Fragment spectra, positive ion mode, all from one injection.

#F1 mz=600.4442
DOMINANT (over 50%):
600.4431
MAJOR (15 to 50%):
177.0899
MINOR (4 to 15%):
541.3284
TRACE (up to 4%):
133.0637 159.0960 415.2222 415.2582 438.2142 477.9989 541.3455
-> Formula candidates: C33H62NO8+ (score 0.12, explains 53%). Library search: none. tR 209 s.

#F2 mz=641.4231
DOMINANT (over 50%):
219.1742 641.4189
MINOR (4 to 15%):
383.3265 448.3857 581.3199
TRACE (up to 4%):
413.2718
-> No confident formula. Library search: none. tR 209 s.

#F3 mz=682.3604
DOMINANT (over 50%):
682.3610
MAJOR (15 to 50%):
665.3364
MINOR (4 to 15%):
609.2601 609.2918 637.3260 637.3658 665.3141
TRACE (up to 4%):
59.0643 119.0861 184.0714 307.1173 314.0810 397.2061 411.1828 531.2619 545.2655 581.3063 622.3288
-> Neutral losses: NH3 to 665.3364. By mass alone: 119.0861 C9H11+. Formula candidates: C44H48N3O4+ (score 0.35, explains 84%); C42H49N3NaO4+ (score 0.17, explains 89%). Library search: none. tR 209 s.

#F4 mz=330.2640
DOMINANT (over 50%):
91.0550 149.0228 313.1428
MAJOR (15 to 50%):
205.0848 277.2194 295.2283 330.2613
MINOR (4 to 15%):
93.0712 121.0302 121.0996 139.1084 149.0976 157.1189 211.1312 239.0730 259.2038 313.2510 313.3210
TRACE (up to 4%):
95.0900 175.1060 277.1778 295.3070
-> The ion is C18H36NO4+. tR 214 s.

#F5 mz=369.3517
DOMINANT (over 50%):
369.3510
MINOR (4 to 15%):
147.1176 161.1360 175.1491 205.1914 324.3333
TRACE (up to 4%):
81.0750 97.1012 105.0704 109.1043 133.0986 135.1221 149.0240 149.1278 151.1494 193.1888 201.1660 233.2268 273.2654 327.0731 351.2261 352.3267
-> Best ion formula, uncertain: C27H45+. tR 224 s.

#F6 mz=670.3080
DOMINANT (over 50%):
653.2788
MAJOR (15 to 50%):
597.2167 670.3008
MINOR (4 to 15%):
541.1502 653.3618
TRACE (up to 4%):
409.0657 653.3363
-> Formula candidates: C36H46ClFN3O6+ (score 0.10, explains 84%); C35H45FN3O9+ (score 0.10, explains 84%). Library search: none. tR 225 s.

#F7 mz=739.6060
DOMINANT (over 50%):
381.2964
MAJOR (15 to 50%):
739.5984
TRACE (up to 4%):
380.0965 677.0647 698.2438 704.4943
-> The ion is C42H84NaO8+. A better scan would help confirm this. (p = 0.92). tR 225 s.
Peaks: 739.5984: C42H84NaO8+ precursor | 381.2964: C21H42NaO4+

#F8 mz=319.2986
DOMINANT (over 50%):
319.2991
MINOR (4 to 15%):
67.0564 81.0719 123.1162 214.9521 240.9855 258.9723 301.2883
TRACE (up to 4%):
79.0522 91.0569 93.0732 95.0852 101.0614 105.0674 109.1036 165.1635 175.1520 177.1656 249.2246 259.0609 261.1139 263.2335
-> Best ion formula, uncertain: C22H39O+. A better scan would help confirm this. tR 234 s.

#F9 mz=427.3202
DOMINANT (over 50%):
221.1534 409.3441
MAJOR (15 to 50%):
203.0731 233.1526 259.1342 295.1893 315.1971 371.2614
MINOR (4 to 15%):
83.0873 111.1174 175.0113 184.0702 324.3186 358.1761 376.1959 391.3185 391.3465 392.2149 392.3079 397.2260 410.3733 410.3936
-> Best ion formula, uncertain: C28H43O3+. (p = 0.88). tR 235 s.
Peaks: 392.3079: C28H40O+• | 315.1971: C20H27O3+ (loss of C8H16) | 259.1342: C16H19O3+ (loss of C12H24) | 233.1526: C15H21O2+ (loss of C13H22O) | 221.1534: C14H21O2+ | 111.1174: C8H15+

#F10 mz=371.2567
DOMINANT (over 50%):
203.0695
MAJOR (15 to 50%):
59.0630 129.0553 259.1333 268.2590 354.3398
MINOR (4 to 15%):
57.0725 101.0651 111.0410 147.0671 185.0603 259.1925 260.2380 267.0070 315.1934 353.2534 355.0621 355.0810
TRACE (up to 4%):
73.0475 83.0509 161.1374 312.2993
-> C24H35O3+; most likely C24H34O3 as [M+H]+. No structure assigned. (p = 0.75). tR 237 s.
Peaks: 315.1934: C20H27O3+ (loss of C4H8) | 259.1333: C16H19O3+ (loss of C8H16) | 203.0695: C12H11O3+ (loss of C12H24) | 185.0603: C12H9O2+ (loss of C12H26O) | 129.0553: C6H9O3+

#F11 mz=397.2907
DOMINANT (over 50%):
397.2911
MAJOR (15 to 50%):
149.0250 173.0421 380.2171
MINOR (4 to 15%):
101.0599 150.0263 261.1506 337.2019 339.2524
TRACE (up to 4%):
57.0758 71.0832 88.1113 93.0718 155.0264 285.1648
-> Best ion formula, uncertain: C21H42NaO5+. tR 237 s.

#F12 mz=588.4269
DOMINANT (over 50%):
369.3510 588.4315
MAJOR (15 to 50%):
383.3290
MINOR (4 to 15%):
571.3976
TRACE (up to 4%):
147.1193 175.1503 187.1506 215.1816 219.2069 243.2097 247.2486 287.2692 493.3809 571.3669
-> No confident formula. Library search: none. tR 243 s.

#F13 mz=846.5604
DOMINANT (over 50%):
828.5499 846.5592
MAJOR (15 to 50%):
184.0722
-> Best ion formula, uncertain: C46H82NNaO9P+. Another ion of the same compound would help confirm this. (p = 0.67). tR 244 s.
Peaks: 846.5592: C46H82NNaO9P+ precursor | 828.5499: C46H80NNaO8P+ (loss of H2O)

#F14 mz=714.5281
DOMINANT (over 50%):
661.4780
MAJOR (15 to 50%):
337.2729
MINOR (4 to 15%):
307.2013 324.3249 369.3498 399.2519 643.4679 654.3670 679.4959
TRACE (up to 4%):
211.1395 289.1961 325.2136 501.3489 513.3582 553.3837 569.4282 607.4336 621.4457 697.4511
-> Best ion formula, uncertain: C43H72NO7+. A better scan would help confirm this. (p = 0.77). tR 253 s.
Peaks: 679.4959: C43H67O6+ (loss of H2O + NH3) | 661.4780: C43H65O5+ (loss of 2 H2O + NH3) | 643.4679: C43H63O4+ (loss of H9NO3) | 399.2519: C25H35O4+ | 369.3498: C27H45+ | 337.2729: C21H37O3+ | 324.3249: C21H42NO+

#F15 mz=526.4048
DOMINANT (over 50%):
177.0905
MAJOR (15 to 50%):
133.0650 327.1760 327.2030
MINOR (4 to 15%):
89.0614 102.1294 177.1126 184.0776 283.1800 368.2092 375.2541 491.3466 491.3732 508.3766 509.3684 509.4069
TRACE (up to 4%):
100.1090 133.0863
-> Formula candidates: C30H56NO6+ (score 0.08, explains 62%). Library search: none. tR 260 s.

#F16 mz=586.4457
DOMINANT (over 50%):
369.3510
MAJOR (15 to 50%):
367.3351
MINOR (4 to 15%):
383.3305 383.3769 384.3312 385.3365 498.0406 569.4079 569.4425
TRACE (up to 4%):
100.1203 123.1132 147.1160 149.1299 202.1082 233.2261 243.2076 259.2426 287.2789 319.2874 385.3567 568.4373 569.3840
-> Best ion formula, uncertain: C36H60NO5+. A better scan would help confirm this. (p = 0.75). tR 265 s.
Peaks: 385.3365: C26H43NO+• | 383.3305: C27H43O+ | 369.3510: C27H45+ | 367.3351: C27H43+
Candidates, with the chance of each: CC(C)CCCC(C)C1CCC2C3CC=C4CC(OC(=O)CNC(=O)CCCCCC(=O)O)CCC4(C)C3CCC12C as [M+H]+ (11%) | CC(C)CCCC(C)C1CCC2C3CC=C4CC(OC(=O)CCC(=O)OCC(=O)NC(C)C)CCC4(C)C3CCC12C as [M+H]+ (7%) | C=C(C)C1CCC2(C=O)CCC3(C)C(CCC4C5(C)CCC(OC(=O)CC(C)(C)C(=O)O)C(C)(C)C5CCC43C)C12 as [M+NH4]+ (3%) | CC(C)=C(C)C(=O)OC1CC(C)(C)CC2C3=CCC4C5(C)CCC(O)C(C)(C)C5CCC4(C)C3(C)CCC12C(=O)O as [M+NH4]+ (3%) | other (76%)

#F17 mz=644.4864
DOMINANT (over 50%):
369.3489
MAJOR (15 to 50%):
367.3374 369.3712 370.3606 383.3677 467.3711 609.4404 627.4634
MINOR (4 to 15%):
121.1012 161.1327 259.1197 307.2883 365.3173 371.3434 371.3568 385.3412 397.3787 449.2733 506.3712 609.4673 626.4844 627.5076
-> Neutral losses: NH3 to 627.4634. By mass alone: 161.1327 C12H17+, 121.1012 C9H13+. No confident formula. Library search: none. tR 269 s.

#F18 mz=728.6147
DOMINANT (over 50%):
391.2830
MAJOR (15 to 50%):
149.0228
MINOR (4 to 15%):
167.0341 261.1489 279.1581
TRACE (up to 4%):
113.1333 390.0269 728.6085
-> Formula candidates: C46H82NO5+ (score 0.57, explains 91%). Top candidate: [M+NH4]+ of C46H78O5. Assuming C46H82NO5+: fragment formulas: 391.2830 C24H39O4+, 279.1581 C16H23O4+, 261.1489 C16H21O3+, 167.0341 C8H7O4+, 149.0228 C8H5O3+. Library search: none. tR 274 s.

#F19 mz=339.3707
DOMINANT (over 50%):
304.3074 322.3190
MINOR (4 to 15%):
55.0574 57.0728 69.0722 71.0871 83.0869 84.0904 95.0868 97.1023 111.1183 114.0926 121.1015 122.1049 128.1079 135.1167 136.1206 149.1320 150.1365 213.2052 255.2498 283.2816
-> By mass alone: 135.1167 C10H15+, 121.1015 C9H13+, 114.0926 C6H12NO+, 97.1023 C7H13+, 95.0868 C7H11+. No confident formula. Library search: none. tR 275 s.

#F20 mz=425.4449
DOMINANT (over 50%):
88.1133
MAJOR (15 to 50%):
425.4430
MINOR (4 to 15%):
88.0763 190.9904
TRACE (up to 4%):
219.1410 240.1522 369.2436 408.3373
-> Formula candidates: C27H57N2O+ (score 0.60, explains 51%). Top candidate: [M+H]+ of C27H56N2O. Assuming C27H57N2O+: fragments: 88.1133 C5H14N+, 88.0763 C4H10NO+. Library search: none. tR 275 s.

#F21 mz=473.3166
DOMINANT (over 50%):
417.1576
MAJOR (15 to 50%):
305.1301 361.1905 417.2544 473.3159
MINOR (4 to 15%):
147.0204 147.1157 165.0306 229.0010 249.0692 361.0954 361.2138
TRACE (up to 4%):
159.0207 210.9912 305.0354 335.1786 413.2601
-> Best ion formula, uncertain: C29H46O3P+. Another ion of the same compound would help confirm this. tR 283 s.

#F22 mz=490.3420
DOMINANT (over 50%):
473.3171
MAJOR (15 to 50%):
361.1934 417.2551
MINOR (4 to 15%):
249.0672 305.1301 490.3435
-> Best ion formula, uncertain: C29H49NO3P+. (p = 0.78). tR 283 s.
Peaks: 490.3435: C29H49NO3P+ precursor | 473.3171: C29H46O3P+ (loss of NH3) | 417.2551: C25H38O3P+ (loss of C4H11N) | 361.1934: C21H30O3P+ (loss of C8H19N) | 305.1301: C17H22O3P+ (loss of C12H27N) | 249.0672: C13H14O3P+
Candidates for C29H45O3P [M+NH4]+, with the chance of each: bis(2,4-ditert-butylphenyl) methyl phosphite, COP(Oc1ccc(C(C)(C)C)cc1C(C)(C)C)Oc1ccc(C(C)(C)C)cc1C(C)(C)C (30%) | CC(C)(C)c1ccc(OP(C)(=O)Oc2ccc(C(C)(C)C)cc2C(C)(C)C)c(C(C)(C)C)c1 (11%) | other (59%)

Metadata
Organism or sample type: Rattus norvegicus
Study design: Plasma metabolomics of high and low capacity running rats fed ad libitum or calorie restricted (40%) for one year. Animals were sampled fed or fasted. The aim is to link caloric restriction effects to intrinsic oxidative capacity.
Time: 52 weeks of diet
Material: plasma
Method: reversed phase LC-QTOF
Feeding state: Fast
Treatment: ad libitum feeding
Genotype: low capacity runner
Dataset: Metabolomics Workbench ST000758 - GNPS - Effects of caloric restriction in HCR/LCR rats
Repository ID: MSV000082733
